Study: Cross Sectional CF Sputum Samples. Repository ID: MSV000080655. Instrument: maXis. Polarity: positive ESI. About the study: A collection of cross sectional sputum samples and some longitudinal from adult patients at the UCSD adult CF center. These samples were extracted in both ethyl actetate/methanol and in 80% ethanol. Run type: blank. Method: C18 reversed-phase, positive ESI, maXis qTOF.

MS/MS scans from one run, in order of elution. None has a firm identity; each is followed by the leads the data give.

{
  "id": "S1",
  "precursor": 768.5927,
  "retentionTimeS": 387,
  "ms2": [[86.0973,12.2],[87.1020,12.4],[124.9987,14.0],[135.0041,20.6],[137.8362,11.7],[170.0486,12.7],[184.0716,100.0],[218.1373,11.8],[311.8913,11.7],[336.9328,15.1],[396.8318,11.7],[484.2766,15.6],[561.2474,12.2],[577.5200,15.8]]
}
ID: Ion formula probably C44H83NO7P+.

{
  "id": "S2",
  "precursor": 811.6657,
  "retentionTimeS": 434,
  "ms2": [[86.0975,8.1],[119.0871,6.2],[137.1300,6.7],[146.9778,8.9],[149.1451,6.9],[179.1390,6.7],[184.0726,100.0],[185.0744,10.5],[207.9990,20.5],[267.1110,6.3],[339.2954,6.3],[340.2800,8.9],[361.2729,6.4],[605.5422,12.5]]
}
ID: Probably SM 42:3;O2, C47H91N2O6P, as [M+H]+. (p = 0.81).
Peaks: 361.2729: C23H37O3+; 179.1390: C7H19N2O3+; 86.0975: C5H12N+

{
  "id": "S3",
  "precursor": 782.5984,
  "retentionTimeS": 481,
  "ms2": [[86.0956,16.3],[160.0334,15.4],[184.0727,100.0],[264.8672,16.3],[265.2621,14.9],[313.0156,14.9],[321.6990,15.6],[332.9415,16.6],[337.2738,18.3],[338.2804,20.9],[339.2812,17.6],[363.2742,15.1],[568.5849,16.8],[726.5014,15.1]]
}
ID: Fragments with one fitting formula: 86.0956 C5H12N+.
